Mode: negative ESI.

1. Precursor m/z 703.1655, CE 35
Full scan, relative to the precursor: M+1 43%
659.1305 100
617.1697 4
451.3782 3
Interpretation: Formula candidates: C28H35N2O17S- (67% of fragment height). RT = 64.6 min

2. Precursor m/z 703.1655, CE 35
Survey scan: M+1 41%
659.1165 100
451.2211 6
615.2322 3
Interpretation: Formula candidates: C28H35N2O17S- (69% of fragment height). RT = 64.5 min

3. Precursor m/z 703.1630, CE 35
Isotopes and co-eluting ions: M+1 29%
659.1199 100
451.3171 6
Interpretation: Tentative composition C36H31O15-. This scan alone may not settle the call. Much of the strong signal is not assigned to this ion. RT = 64.1 min

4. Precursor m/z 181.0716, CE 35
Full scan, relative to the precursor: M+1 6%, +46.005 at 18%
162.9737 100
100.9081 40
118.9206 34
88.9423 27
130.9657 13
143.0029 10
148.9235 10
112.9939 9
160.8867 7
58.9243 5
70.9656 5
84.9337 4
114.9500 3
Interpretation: Tentative composition C6H13O6-. Much of the strong signal is not assigned to this ion. RT = 64.6 min

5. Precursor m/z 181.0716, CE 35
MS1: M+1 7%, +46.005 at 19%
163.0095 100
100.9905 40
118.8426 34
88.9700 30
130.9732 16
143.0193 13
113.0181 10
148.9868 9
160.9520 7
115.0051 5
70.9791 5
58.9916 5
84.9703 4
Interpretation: Tentative composition C6H13O6-. Much of the strong signal is not assigned to this ion. RT = 64.8 min

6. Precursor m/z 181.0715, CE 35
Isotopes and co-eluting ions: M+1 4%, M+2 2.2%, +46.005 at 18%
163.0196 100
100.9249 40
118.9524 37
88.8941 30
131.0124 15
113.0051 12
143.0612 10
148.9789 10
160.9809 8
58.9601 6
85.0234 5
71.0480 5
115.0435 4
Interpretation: Tentative composition C6H13O6-. Much of the strong signal is not assigned to this ion. RT = 64.2 min

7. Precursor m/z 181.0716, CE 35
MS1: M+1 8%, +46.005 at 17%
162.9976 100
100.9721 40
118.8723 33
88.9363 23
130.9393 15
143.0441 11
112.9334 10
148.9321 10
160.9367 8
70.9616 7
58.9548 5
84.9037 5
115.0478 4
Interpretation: Tentative composition C6H13O6-. Much of the strong signal is not assigned to this ion. RT = 65.1 min

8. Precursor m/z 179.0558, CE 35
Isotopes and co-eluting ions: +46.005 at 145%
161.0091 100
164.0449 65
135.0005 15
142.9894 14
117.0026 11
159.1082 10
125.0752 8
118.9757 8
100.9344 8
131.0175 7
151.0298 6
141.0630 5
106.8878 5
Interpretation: Tentative composition C6H11O6-. This scan alone may not settle the call. Much of the strong signal is not assigned to this ion. RT = 65.7 min

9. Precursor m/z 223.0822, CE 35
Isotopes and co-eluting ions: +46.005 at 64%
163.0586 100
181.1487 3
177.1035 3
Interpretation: Tentative composition C8H15O7-. Much of the strong signal is not assigned to this ion. RT = 64.6 min

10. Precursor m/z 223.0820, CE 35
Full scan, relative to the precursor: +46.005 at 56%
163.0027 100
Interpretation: The ion is C8H15O7-. This scan alone may not settle the call. Much of the strong signal is not assigned to this ion. RT = 64.1 min

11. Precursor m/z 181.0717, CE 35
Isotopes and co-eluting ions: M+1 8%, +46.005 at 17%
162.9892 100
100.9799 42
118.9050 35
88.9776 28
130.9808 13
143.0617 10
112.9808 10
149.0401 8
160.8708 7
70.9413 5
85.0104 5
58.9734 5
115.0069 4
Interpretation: Tentative composition C6H13O6-. Much of the strong signal is not assigned to this ion. RT = 65.2 min

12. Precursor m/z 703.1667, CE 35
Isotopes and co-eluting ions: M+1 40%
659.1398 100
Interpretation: Formula candidates: C40H33O8P2- (63% of fragment height). RT = 66.6 min

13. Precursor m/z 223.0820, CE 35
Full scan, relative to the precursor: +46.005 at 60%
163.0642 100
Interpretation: Tentative composition C8H15O7-. Much of the strong signal is not assigned to this ion. RT = 65.7 min

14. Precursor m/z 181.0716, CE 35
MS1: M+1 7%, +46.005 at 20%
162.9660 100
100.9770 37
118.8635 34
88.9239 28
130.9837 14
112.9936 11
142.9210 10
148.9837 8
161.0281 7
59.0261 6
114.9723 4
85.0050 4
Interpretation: Tentative composition C6H13O6-. Much of the strong signal is not assigned to this ion. RT = 66.7 min

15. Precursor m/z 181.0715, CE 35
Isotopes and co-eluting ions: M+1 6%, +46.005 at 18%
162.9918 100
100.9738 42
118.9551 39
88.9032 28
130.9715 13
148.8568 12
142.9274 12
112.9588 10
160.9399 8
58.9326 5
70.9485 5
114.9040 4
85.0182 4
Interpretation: Tentative composition C6H13O6-. Much of the strong signal is not assigned to this ion. RT = 66.2 min

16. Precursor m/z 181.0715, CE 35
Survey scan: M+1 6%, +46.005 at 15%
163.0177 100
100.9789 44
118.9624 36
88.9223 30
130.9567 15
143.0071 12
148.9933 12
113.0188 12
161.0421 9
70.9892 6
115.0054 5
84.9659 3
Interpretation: Tentative composition C6H13O6-. Much of the strong signal is not assigned to this ion. RT = 66.7 min

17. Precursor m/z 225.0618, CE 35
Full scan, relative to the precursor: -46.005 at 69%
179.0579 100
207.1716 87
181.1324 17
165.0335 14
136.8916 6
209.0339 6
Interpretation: Tentative composition C7H13O8-. Much of the strong signal is not assigned to this ion. RT = 65.7 min

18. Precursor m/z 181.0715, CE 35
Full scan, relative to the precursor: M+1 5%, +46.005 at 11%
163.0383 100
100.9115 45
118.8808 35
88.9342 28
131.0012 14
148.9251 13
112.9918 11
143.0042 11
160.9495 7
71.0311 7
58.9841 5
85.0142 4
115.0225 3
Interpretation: Tentative composition C6H13O6-. Much of the strong signal is not assigned to this ion. RT = 65.8 min

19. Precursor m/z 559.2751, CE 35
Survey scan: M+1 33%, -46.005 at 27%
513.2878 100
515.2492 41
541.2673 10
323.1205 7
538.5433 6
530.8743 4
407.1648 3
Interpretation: Tentative composition C27H43O12-. This scan alone may not settle the call. Much of the strong signal is not assigned to this ion. RT = 64.5 min

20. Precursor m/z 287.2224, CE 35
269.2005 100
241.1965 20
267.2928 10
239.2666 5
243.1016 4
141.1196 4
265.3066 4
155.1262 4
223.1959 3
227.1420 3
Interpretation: Tentative composition C16H31O4-. Much of the strong signal is not assigned to this ion. RT = 64.7 min

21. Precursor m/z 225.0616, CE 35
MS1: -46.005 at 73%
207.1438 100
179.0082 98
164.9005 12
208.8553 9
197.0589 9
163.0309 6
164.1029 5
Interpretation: Tentative composition C7H13O8-. This scan alone may not settle the call. Much of the strong signal is not assigned to this ion. RT = 64.7 min

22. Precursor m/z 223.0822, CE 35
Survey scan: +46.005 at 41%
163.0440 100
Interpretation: Tentative composition C8H15O7-. This scan alone may not settle the call. Much of the strong signal is not assigned to this ion. RT = 65.8 min

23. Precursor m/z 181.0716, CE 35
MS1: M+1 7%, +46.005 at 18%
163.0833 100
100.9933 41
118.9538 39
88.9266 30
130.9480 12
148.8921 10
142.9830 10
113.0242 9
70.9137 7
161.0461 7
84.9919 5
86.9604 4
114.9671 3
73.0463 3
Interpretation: Tentative composition C6H13O6-. Much of the strong signal is not assigned to this ion. RT = 65.7 min

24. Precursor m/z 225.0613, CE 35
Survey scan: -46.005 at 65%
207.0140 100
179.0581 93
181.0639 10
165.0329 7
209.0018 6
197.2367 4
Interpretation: Tentative composition C7H13O8-. Much of the strong signal is not assigned to this ion. RT = 64.6 min

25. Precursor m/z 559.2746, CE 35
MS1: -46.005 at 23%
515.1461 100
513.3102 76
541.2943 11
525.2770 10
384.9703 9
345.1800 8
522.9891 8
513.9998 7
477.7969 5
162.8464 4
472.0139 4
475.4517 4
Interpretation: Tentative composition C27H43O12-. This scan alone may not settle the call. Much of the strong signal is not assigned to this ion. RT = 64.4 min

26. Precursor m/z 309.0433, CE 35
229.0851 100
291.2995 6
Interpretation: Tentative composition C14H13O6S-. RT = 65.6 min

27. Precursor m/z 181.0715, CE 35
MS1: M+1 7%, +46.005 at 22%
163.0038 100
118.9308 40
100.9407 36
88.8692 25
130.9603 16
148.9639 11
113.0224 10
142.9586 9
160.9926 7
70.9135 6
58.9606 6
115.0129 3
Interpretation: Tentative composition C6H13O6-. Much of the strong signal is not assigned to this ion. RT = 64.2 min

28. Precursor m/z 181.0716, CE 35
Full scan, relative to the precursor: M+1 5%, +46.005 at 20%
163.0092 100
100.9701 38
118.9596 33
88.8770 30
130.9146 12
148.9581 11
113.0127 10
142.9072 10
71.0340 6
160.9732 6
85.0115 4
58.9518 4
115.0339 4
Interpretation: Tentative composition C6H13O6-. Much of the strong signal is not assigned to this ion. RT = 66.2 min

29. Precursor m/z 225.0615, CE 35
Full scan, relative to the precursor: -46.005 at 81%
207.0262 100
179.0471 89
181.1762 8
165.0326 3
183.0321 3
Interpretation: The ion is C7H13O8-. This scan alone may not settle the call. Much of the strong signal is not assigned to this ion. RT = 66.7 min

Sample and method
Listed for the study as a whole: Petroselinum crispum, blank sample
MS platform: LTQ-FT (Thermo Fisher Scientific)
Sample metadata: tissue: shoot; organism: Petroselinum crispum; treatment: cultivation shelf grown; cultivar: Paramount
Data set: LC-MS analysis of parsley
Accession: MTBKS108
